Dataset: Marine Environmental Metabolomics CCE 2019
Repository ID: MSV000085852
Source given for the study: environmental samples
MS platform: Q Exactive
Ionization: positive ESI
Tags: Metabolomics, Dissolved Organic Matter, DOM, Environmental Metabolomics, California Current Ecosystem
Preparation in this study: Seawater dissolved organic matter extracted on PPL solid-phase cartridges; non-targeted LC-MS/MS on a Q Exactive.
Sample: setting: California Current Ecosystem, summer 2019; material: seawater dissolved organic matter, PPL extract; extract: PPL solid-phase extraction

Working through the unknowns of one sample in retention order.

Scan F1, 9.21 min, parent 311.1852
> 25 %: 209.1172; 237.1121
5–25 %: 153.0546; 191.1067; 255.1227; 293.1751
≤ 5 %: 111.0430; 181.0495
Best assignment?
C17H27O5+; most likely C17H26O5 as [M+H]+. No structure assigned.
Annotated peaks: 293.1751 C17H25O4+ loss of H2O; 255.1227 C13H19O5+ loss of C4H8; 237.1121 C13H17O4+ loss of C4H10O; 209.1172 C12H17O3+ loss of C5H10O2; 191.1067 C12H15O2+ loss of C5H12O3; 181.0495 C9H9O4+ loss of C8H18O; 153.0546 C8H9O3+ loss of C9H18O2

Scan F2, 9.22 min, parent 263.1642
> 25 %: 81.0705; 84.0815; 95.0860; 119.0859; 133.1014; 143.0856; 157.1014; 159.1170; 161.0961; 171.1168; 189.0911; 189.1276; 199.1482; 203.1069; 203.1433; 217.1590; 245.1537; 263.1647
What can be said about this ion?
Neutral losses: H2O to 245.1537, CH2O2 to 217.1590, C2H4O2 to 203.1433, CH2O2 + H2O to 199.1482. Fragments with one fitting formula: 161.0961 C11H13O+, 159.1170 C12H15+, 157.1014 C12H13+, 143.0856 C11H11+, 119.0859 C9H11+, 95.0860 C7H11+, 84.0815 C5H10N+, 81.0705 C6H9+.

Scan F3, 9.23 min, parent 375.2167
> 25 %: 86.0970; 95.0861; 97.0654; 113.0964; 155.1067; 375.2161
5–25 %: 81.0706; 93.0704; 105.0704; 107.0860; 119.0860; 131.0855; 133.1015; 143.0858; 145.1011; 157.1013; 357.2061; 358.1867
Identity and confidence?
Fragments with one fitting formula: 157.1013 C12H13+, 155.1067 C9H15O2+, 143.0858 C11H11+, 131.0855 C10H11+, 119.0860 C9H11+, 113.0964 C7H13O+, 107.0860 C8H11+, 105.0704 C8H9+, 97.0654 C6H9O+, 95.0861 C7H11+, 93.0704 C7H9+, 86.0970 C5H12N+, 81.0706 C6H9+.

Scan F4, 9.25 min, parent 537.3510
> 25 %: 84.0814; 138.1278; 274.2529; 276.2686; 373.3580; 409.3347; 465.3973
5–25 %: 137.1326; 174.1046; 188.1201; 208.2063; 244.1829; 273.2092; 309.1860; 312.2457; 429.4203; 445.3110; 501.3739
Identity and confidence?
Fragments with one fitting formula: 138.1278 C9H16N+, 137.1326 C10H17+, 84.0814 C5H10N+.

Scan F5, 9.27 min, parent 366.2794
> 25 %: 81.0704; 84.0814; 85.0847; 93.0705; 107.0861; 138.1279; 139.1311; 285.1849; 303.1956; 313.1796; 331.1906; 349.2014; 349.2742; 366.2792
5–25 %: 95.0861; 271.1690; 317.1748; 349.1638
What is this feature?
C25H36NO+; most likely C25H35NO as [M+H]+. No structure assigned.

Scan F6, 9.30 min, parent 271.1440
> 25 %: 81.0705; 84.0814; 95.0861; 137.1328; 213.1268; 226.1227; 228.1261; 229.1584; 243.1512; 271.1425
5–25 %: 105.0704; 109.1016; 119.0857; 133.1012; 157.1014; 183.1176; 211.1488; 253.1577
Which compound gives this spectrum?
Neutral losses: CH3NO to 226.1227. Fragments with one fitting formula: 157.1014 C12H13+, 137.1328 C10H17+, 119.0857 C9H11+, 109.1016 C8H13+, 105.0704 C8H9+, 95.0861 C7H11+, 84.0814 C5H10N+, 81.0705 C6H9+.

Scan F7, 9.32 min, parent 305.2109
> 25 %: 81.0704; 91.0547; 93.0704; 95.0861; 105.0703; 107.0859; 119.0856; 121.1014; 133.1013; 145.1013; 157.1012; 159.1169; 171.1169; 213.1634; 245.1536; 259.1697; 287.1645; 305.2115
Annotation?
The ion is C19H29O3+.
Annotated peaks: 305.2115 C19H29O3+ precursor; 259.1697 C17H23O2+ loss of C2H6O; 245.1536 C16H21O2+ loss of C3H8O; 171.1169 C13H15+ loss of C6H14O3; 159.1169 C12H15+ loss of C7H14O3; 157.1012 C12H13+ loss of C7H16O3; 119.0856 C9H11+ loss of C10H18O3; 107.0859 C8H11+ loss of C11H18O3; 105.0703 C8H9+; 95.0861 C7H11+; 93.0704 C7H9+; 91.0547 C7H7+; 81.0704 C6H9+

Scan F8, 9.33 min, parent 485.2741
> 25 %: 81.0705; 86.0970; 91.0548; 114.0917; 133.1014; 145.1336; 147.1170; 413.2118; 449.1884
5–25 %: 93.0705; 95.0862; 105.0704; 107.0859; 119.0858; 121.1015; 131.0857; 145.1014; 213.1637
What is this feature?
Fragments with one fitting formula: 147.1170 C11H15+, 145.1336 C7H17N2O+, 131.0857 C10H11+, 119.0858 C9H11+, 114.0917 C6H12NO+, 107.0859 C8H11+, 105.0704 C8H9+, 95.0862 C7H11+, 93.0705 C7H9+, 91.0548 C7H7+, 86.0970 C5H12N+, 81.0705 C6H9+.

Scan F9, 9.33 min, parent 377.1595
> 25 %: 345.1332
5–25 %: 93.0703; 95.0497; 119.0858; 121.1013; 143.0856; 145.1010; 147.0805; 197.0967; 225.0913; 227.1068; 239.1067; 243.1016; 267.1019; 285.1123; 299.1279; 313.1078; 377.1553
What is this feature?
C20H25O7+; most likely C20H24O7 as [M+H]+. No structure assigned.
Annotated peaks: 313.1078 C18H17O5+ loss of C2H8O2; 299.1279 C18H19O4+ loss of C2H6O3; 285.1123 C17H17O4+ loss of C3H8O3; 267.1019 C17H15O3+ loss of C3H10O4; 243.1016 C15H15O3+ loss of C5H10O4; 239.1067 C16H15O2+ loss of C4H10O5; 227.1068 C15H15O2+ loss of C5H10O5; 225.0913 C15H13O2+ loss of C5H12O5; 197.0967 C14H13O+ loss of C6H12O6; 147.0805 C10H11O+; 143.0856 C11H11+; 119.0858 C9H11+; 95.0497 C6H7O+; 93.0703 C7H9+

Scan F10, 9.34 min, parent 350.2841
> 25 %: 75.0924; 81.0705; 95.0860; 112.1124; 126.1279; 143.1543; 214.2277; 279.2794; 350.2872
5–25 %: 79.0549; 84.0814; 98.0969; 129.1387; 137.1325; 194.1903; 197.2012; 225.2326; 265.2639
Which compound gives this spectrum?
Best ion formula, uncertain: C25H36N+.
Candidates for C25H35N [M+H]+, with the chance of each: CC1=C2CC34CCC(C)C2(CC1)C3(C)CC#CCC1CCCC12CN2C4 0.31; CC1CCC2(C)C(=CCC3C2CCC2(C)C(c4cccnc4)CCC32)C1 0.05; not listed 0.64
Annotated peaks: 350.2872 C25H36N+ precursor; 194.1903 C13H24N+ loss of C12H12; 137.1325 C10H17+; 126.1279 C8H16N+; 112.1124 C7H14N+; 98.0969 C6H12N+; 95.0860 C7H11+; 84.0814 C5H10N+; 81.0705 C6H9+; 79.0549 C6H7+

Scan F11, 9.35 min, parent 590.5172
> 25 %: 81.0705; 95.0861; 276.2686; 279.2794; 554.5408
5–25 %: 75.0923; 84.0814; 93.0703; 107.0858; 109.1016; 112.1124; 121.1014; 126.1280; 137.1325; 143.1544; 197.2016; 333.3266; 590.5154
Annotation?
Fragments with one fitting formula: 143.1544 C8H19N2+, 137.1325 C10H17+, 126.1280 C8H16N+, 112.1124 C7H14N+, 109.1016 C8H13+, 107.0858 C8H11+, 95.0861 C7H11+, 93.0703 C7H9+, 84.0814 C5H10N+, 81.0705 C6H9+, 75.0923 C3H11N2+.

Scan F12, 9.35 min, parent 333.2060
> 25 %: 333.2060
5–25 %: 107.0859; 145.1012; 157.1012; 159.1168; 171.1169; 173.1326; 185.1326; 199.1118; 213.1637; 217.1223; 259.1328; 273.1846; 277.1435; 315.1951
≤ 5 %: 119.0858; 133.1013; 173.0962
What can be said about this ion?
C20H29O4+; most likely C20H28O4 as [M+H]+. No structure assigned.
Annotated peaks: 333.2060 C20H29O4+ precursor; 277.1435 C16H21O4+ loss of C4H8; 259.1328 C16H19O3+ loss of C4H10O; 217.1223 C14H17O2+ loss of C6H12O2; 213.1637 C16H21+ loss of C4H8O4; 199.1118 C14H15O+ loss of C6H14O3; 185.1326 C14H17+ loss of C6H12O4; 173.1326 C13H17+ loss of C7H12O4; 173.0962 C12H13O+ loss of C8H16O3; 171.1169 C13H15+ loss of C7H14O4; 159.1168 C12H15+ loss of C8H14O4; 157.1012 C12H13+ loss of C8H16O4; 119.0858 C9H11+; 107.0859 C8H11+

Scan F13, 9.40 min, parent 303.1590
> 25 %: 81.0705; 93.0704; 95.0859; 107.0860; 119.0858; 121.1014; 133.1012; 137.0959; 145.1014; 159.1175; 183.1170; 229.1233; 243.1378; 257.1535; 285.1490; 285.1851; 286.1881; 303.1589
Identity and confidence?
The ion is C18H23O4+.
Annotated peaks: 303.1589 C18H23O4+ precursor; 285.1490 C18H21O3+ loss of H2O; 257.1535 C17H21O2+ loss of CH2O2; 243.1378 C16H19O2+ loss of C2H4O2; 229.1233 C15H17O2+ loss of C3H6O2; 183.1170 C14H15+ loss of C4H8O4; 159.1175 C12H15+ loss of C6H8O4; 137.0959 C9H13O+ loss of C9H10O3; 119.0858 C9H11+ loss of C9H12O4; 107.0860 C8H11+ loss of C10H12O4; 95.0859 C7H11+; 93.0704 C7H9+; 81.0705 C6H9+

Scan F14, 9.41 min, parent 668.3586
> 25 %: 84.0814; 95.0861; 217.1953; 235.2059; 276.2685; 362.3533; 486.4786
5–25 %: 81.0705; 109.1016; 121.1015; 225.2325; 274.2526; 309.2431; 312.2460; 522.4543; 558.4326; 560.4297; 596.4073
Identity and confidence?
Fragments with one fitting formula: 109.1016 C8H13+, 95.0861 C7H11+, 84.0814 C5H10N+, 81.0705 C6H9+.

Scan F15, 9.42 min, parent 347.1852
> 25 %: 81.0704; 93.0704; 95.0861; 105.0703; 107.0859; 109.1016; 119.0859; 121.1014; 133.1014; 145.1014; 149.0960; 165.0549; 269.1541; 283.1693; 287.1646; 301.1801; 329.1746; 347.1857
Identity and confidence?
C20H27O5+; most likely C20H26O5 as [M+H]+. No structure assigned.
Annotated peaks: 347.1857 C20H27O5+ precursor; 301.1801 C19H25O3+ loss of CH2O2; 287.1646 C18H23O3+ loss of C2H4O2; 283.1693 C19H23O2+ loss of CH2O2 + H2O; 269.1541 C18H21O2+ loss of C2H6O3; 165.0549 C9H9O3+ loss of C11H18O2; 149.0960 C10H13O+ loss of C10H14O4; 119.0859 C9H11+; 109.1016 C8H13+; 107.0859 C8H11+; 105.0703 C8H9+; 95.0861 C7H11+; 93.0704 C7H9+; 81.0704 C6H9+
